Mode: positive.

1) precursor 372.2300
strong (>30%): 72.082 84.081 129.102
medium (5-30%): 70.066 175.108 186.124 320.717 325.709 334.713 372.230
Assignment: Small ions: 129.102 C6H13N2O+, 84.081 C5H10N+. tR 26 s.

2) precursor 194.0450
strong (>30%): 194.045 [C9H8NO4+ precursor]
medium (5-30%): 132.044 [C8H6NO+ loss of CH2O3] 135.044 [C8H7O2+ loss of CHNO2] 148.039 [C8H6NO2+ loss of CH2O2] 176.034 [C9H6NO3+ loss of H2O]
weak (<5%): 58.066 150.055 [C8H8NO2+ loss of CO2] 152.034 [C7H6NO3+ loss of C2H2O] 188.925
Assignment: Tentatively 5,6-Dihydroxy-1H-indole-2-carboxylic acid, O=C(O)c1cc2cc(O)c(O)cc2[nH]1 (C9H7NO4, [M+H]+). Confidence 0.60. tR 91 s.
Structure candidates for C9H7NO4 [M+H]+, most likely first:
- 5,6-Dihydroxy-1H-indole-2-carboxylic acid, O=C(O)c1cc2cc(O)c(O)cc2[nH]1 0.60
- none of these 0.40

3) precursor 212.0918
strong (>30%): 136.039 [C7H6NO2+ loss of C3H8O2] 154.050 [C7H8NO3+ from *Nc1cc(C(=O)O)ccc1O] 194.081 [C10H12NO3+ loss of H2O] 212.092 [C10H14NO4+ precursor]
medium (5-30%): 59.050 [C3H7O+] 110.060 [C6H8NO+] 153.042 [C7H7NO3+•] 176.071 [C10H10NO2+ loss of 2 H2O]
weak (<5%): 166.086 [C9H12NO2+ loss of CH2O2] 193.930
Assignment: Likely CC(CO)Nc1cc(C(=O)O)ccc1O (C10H13NO4, [M+H]+). Likely class: Benzene and substituted derivatives. Confidence 0.80. tR 24 s.
Structure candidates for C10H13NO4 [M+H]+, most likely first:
- CC(CO)Nc1cc(C(=O)O)ccc1O 0.80
- none of these 0.20

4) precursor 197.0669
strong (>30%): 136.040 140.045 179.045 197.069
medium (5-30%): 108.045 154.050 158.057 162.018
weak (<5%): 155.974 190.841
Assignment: Small ions: 154.050 C7H8NO3+, 140.045 C5H6N3O2+. tR 41 s.

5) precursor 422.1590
strong (>30%): 210.088 [C9H12N3O3+] 422.159 [C19H25ClN5O4+ precursor]
medium (5-30%): 182.056 [C7H8N3O3+]
weak (<5%): 62.937 281.146 289.290
Assignment: Ion formula probably C19H25ClN5O4+. Confidence 0.53. tR 60 s.
Structure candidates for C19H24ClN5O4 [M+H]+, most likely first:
- O=c1n(CCCN2CCN(c3ccc(O)c(Cl)c3)CC2)nc2n1C=CC(O)C2O 0.35
- none of these 0.65

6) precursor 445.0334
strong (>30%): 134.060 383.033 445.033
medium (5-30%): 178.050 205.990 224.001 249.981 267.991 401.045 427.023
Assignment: Neutral losses: H2O to 427.023, CO2 to 401.045. tR 89 s.

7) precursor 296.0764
strong (>30%): 278.066 [C13H12NO6+ loss of H2O] 296.077 [C13H14NO7+ precursor]
medium (5-30%): 84.081 [C5H10N+] 152.034 [C7H6NO3+] 154.050 [C7H8NO3+] 190.050 [C10H8NO3+] 232.060 [C12H10NO4+ loss of CH2O2 + H2O] 260.056 [C13H10NO5+ loss of 2 H2O] 260.092 278.101
Assignment: Ion formula probably C13H14NO7+. Confidence 0.74. tR 30 s.

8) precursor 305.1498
strong (>30%): 273.124 [C15H17N2O3+ loss of CH4O] 305.150 [C16H21N2O4+ precursor]
medium (5-30%): 152.071 [C8H10NO2+] 196.098 [C10H14NO3+] 213.102 [C13H13N2O+ loss of C3H8O3] 227.117 255.113 [C15H15N2O2+ loss of CH6O2] 274.131 [C15H18N2O3+•]
weak (<5%): 134.060 [C8H8NO+] 200.095
Assignment: Ion C16H21N2O4+, likely [M+H]+ of C16H20N2O4; structure open. Confidence 0.76. tR 80 s.

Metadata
Source: Homo sapiens
MS platform: Q Exactive
Preparation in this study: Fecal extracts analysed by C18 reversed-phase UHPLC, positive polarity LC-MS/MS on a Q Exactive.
Run details: method: C18 RP-UHPLC, positive LC-MS/MS, Q Exactive; time: day 03; material: feces
Title: SEED - Hyperbaric Follow-Up Nov 2020
Accession: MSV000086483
